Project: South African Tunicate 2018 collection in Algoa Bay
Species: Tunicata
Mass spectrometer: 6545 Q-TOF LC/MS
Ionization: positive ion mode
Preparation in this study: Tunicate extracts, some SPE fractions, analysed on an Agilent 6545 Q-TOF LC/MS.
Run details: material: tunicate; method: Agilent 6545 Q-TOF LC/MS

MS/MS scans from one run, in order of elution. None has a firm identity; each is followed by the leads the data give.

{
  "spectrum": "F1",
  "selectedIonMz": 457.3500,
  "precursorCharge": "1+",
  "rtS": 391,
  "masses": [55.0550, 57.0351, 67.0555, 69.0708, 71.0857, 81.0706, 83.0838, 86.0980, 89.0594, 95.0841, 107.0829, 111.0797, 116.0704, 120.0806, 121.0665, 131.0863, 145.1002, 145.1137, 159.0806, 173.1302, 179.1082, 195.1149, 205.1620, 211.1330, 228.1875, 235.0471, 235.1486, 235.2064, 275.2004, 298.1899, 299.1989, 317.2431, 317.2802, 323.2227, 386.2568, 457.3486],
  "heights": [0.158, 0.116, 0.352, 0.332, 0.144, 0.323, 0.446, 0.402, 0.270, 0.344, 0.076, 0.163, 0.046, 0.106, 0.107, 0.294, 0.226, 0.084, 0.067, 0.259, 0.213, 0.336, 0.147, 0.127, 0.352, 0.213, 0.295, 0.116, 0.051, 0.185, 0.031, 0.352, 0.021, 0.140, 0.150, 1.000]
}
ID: By mass alone: 145.1002 C11H13+, 131.0863 C10H11+, 120.0806 C8H10N+, 116.0704 C5H10NO2+, 89.0594 C4H9O2+, 81.0706 C6H9+, 71.0857 C5H11+, 55.0550 C4H7+. Often a marker: 120.0806 (phenylalanine immonium), 89.0594 (polyethylene glycol unit); isomers are possible.

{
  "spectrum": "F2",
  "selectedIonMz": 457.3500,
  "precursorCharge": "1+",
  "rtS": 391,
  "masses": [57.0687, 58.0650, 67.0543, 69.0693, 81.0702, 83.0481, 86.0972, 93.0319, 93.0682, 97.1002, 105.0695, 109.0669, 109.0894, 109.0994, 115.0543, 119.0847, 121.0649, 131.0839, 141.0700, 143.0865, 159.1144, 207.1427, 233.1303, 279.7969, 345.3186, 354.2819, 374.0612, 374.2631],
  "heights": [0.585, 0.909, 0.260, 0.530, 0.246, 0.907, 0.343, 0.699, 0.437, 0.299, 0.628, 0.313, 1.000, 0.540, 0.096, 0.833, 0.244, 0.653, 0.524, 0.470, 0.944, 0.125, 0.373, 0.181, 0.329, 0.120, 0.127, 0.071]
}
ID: By mass alone: 141.0700 C11H9+, 121.0649 C8H9O+, 119.0847 C9H11+, 115.0543 C9H7+, 105.0695 C8H9+, 86.0972 C5H12N+, 81.0702 C6H9+, 69.0693 C5H9+, 67.0543 C5H7+, 58.0650 C3H8N+. Often a marker: 86.0972 (leucine or isoleucine immonium); isomers are possible.

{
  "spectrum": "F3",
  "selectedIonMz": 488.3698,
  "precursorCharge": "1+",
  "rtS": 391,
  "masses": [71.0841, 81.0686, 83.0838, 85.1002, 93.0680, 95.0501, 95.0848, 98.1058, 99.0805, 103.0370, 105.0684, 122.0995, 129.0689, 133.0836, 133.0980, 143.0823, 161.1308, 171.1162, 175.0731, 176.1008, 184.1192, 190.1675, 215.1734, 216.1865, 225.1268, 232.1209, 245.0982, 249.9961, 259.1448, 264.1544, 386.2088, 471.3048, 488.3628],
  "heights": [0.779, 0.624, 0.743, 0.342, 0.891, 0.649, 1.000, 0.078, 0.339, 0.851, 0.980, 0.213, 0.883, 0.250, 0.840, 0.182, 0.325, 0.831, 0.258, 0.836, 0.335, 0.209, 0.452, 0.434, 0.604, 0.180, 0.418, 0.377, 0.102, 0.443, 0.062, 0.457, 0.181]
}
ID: By mass alone: 171.1162 C13H15+, 129.0689 C10H9+, 99.0805 C6H11O+, 95.0848 C7H11+, 85.1002 C6H13+.

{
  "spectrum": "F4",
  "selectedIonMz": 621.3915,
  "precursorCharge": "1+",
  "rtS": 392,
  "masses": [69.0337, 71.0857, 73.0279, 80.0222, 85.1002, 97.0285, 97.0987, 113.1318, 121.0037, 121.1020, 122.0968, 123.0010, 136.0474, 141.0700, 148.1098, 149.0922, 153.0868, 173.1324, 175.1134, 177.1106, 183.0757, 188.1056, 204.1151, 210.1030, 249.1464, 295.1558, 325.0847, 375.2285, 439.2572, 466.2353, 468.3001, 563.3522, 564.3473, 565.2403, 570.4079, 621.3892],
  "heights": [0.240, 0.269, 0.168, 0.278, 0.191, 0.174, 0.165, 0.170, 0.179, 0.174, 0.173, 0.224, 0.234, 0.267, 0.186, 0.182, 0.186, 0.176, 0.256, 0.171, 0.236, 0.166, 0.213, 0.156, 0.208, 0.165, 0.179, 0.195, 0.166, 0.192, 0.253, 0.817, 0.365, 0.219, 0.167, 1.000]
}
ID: Best ion formula, uncertain: C40H54NaO4+. Another ion of the same compound would help confirm this.

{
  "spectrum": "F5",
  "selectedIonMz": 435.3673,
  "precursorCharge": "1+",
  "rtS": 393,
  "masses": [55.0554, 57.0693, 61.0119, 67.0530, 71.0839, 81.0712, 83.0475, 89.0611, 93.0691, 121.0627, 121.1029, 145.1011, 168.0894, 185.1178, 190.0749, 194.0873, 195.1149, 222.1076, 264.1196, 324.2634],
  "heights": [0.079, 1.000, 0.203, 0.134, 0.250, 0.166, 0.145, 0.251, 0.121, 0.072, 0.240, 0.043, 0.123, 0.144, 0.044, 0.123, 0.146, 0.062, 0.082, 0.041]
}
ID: Best ion formula, uncertain: C24H51O6+. Another ion of the same compound would help confirm this.

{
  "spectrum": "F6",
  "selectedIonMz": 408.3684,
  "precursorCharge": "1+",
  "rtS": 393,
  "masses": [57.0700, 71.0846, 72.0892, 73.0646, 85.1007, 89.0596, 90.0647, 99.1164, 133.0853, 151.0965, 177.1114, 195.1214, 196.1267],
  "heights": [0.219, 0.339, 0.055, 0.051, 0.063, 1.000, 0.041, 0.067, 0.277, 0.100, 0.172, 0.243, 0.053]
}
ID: Tentatively 2-[2-[2-(2-tetradecoxyethoxy)ethoxy]ethoxy]ethanol, CCCCCCCCCCCCCCOCCOCCOCCOCCO or a related isomer (C22H46O5, [M+NH4]+). Likely class: Organooxygen compounds.
Candidates for C22H46O5 [M+NH4]+, with the chance of each: 2-[2-[2-(2-tetradecoxyethoxy)ethoxy]ethoxy]ethanol, CCCCCCCCCCCCCCOCCOCCOCCOCCO (60%); other (40%)
Peak assignments: 151.0965 C6H15O4+; 99.1164 C7H15+; 85.1007 C6H13+; 73.0646 C4H9O+; 71.0846 C5H11+; 57.0700 C4H9+

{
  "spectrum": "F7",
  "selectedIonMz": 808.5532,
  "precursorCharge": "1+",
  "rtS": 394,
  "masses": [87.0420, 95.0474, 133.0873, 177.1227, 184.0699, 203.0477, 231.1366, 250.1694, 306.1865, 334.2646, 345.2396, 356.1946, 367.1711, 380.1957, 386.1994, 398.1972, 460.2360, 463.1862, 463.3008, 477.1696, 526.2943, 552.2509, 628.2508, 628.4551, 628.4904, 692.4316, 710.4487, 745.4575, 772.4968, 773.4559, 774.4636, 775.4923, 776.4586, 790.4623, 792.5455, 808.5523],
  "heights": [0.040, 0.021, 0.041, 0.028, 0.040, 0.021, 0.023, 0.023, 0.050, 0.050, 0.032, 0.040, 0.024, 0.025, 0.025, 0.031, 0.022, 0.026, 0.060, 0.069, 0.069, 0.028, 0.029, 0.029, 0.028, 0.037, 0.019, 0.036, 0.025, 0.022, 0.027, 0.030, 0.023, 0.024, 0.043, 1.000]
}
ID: Losses from the precursor: C6H12O6 to 628.4904.

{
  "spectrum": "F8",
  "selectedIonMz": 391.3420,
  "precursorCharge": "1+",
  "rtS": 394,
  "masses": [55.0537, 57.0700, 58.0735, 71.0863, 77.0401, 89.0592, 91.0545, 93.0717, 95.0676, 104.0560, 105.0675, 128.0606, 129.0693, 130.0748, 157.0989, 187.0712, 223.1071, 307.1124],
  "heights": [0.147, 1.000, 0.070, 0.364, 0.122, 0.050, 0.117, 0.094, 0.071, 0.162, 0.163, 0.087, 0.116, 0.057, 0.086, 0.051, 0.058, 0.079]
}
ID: C22H47O5+; most likely C22H46O5 as [M+H]+. No structure assigned.
Candidates for C22H46O5 [M+H]+, with the chance of each: 2-[2-[2-(2-tetradecoxyethoxy)ethoxy]ethoxy]ethanol, CCCCCCCCCCCCCCOCCOCCOCCOCCO (45%); other (55%)
Peak assignments: 91.0545 C7H7+; 71.0863 C5H11+; 57.0700 C4H9+; 55.0537 C4H7+

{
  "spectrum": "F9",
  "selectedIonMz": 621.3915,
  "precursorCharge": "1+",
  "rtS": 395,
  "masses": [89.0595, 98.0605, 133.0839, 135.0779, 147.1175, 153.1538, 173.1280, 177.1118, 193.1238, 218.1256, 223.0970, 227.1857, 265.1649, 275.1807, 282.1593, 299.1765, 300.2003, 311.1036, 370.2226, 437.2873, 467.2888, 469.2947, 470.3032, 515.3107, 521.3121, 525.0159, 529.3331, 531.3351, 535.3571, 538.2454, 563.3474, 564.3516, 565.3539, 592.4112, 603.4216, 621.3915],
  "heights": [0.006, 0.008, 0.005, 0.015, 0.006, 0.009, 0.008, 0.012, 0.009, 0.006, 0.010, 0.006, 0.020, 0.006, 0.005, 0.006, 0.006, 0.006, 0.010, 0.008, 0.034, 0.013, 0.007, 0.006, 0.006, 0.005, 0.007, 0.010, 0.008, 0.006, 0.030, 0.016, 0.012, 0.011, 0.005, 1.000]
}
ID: Best ion formula, uncertain: C40H54NaO4+. Another ion of the same compound would help confirm this.

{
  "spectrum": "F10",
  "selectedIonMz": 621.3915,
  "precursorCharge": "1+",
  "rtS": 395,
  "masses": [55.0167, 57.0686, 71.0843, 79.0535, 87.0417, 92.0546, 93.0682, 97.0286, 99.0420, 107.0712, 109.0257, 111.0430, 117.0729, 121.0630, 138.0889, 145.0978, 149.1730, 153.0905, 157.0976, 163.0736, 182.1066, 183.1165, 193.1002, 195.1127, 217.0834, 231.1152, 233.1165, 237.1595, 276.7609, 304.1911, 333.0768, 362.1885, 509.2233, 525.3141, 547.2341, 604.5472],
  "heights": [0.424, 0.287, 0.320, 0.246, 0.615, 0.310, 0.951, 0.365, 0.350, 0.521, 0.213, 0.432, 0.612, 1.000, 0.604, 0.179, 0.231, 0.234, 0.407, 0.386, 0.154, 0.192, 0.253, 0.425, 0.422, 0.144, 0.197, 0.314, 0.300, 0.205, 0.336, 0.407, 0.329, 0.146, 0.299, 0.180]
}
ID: Best ion formula, uncertain: C40H54NaO4+. Another ion of the same compound would help confirm this.

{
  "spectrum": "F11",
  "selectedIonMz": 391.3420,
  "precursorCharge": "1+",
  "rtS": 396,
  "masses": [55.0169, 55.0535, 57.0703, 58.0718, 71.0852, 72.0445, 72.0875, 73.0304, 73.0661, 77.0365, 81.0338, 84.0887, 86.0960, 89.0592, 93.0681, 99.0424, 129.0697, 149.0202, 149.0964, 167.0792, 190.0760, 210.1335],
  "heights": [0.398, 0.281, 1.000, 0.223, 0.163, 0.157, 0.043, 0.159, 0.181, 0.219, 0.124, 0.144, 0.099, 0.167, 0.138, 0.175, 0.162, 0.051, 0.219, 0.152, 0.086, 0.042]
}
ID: C22H47O5+; most likely C22H46O5 as [M+H]+. No structure assigned. This scan alone may not settle the call.
Candidates for C22H46O5 [M+H]+, with the chance of each: 2-[2-[2-(2-tetradecoxyethoxy)ethoxy]ethoxy]ethanol, CCCCCCCCCCCCCCOCCOCCOCCOCCO (31%); other (69%)
Peak assignments: 149.0964 C10H13O+; 81.0338 C5H5O+; 71.0852 C5H11+; 57.0703 C4H9+; 55.0535 C4H7+; 55.0169 C3H3O+

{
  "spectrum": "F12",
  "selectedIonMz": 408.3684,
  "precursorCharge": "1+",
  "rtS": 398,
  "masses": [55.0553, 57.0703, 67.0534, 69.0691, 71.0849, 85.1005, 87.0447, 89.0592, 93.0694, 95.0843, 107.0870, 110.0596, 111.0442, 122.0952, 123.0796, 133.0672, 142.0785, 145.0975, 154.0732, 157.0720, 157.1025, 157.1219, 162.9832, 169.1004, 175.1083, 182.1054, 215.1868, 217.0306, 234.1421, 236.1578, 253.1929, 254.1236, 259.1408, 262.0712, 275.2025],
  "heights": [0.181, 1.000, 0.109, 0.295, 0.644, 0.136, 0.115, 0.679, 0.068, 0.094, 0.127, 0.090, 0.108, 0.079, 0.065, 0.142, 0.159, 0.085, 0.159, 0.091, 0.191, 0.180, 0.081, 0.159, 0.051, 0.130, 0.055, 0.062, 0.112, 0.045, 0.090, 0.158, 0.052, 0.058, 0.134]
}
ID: Best ion formula, uncertain: C22H50NO5+.
Candidates for C22H46O5 [M+NH4]+, with the chance of each: 2-[2-[2-(2-tetradecoxyethoxy)ethoxy]ethoxy]ethanol, CCCCCCCCCCCCCCOCCOCCOCCOCCO (37%); other (63%)
Peak assignments: 157.1219 C9H17O2+; 123.0796 C8H11O+; 111.0442 C6H7O2+; 93.0694 C7H9+; 87.0447 C4H7O2+; 85.1005 C6H13+; 71.0849 C5H11+; 69.0691 C5H9+; 67.0534 C5H7+; 57.0703 C4H9+

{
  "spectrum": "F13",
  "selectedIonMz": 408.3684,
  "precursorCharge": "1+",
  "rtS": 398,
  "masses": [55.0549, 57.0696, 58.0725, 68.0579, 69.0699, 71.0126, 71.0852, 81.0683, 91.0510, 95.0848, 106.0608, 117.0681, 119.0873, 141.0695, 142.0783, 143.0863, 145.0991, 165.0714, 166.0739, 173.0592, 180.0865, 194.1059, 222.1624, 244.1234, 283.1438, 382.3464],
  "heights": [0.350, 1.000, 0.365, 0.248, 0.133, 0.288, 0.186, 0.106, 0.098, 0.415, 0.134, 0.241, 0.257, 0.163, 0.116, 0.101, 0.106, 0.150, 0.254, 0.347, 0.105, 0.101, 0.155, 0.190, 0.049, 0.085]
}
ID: Composition C22H50NO5+; not identified further. This scan alone may not settle the call.

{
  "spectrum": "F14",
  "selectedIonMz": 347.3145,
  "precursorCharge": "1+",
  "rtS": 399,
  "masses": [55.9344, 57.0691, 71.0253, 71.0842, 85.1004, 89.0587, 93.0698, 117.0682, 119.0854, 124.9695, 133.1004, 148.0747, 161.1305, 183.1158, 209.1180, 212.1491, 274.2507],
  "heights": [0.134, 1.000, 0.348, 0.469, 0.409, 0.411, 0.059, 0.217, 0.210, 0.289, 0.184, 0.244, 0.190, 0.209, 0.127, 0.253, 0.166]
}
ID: C20H43O4+; most likely C20H42O4 as [M+H]+. No structure assigned.

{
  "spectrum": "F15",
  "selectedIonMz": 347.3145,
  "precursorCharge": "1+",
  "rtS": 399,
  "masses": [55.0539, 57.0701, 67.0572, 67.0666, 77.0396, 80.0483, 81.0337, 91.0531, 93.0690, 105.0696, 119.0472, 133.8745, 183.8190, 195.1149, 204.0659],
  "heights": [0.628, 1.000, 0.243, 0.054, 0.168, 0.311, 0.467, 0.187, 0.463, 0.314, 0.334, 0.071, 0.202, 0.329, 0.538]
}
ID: C20H43O4+; most likely C20H42O4 as [M+H]+. No structure assigned. This scan alone may not settle the call.
Candidates for C20H42O4 [M+H]+, with the chance of each: 2-[2-(2-tetradecoxyethoxy)ethoxy]ethanol, CCCCCCCCCCCCCCOCCOCCOCCO (30%); 2-[2-(2-tetradecan-7-yloxyethoxy)ethoxy]ethanol, CCCCCCCC(CCCCCC)OCCOCCOCCO (3%); 2-[2-(2-tetradecan-5-yloxyethoxy)ethoxy]ethanol, CCCCCCCCCC(CCCC)OCCOCCOCCO (3%); other (64%)
Peak assignments: 105.0696 C8H9+; 93.0690 C7H9+; 81.0337 C5H5O+; 57.0701 C4H9+; 55.0539 C4H7+

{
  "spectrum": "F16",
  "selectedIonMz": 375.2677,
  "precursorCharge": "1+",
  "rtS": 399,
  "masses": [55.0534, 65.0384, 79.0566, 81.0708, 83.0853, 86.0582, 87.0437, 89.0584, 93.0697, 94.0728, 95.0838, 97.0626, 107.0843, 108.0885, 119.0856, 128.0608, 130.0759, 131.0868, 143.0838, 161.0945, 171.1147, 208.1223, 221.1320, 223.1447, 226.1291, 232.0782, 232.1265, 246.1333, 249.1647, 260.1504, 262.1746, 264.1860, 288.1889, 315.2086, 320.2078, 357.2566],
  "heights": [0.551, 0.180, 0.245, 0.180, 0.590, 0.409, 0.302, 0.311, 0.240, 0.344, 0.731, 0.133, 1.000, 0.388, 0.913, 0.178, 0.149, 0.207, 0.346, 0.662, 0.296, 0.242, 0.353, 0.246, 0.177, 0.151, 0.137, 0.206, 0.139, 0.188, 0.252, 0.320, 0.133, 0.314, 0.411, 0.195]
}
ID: Losses from the precursor: H2O to 357.2566. By mass alone: 119.0856 C9H11+, 93.0697 C7H9+, 87.0437 C4H7O2+, 83.0853 C6H11+, 65.0384 C5H5+, 55.0534 C4H7+.
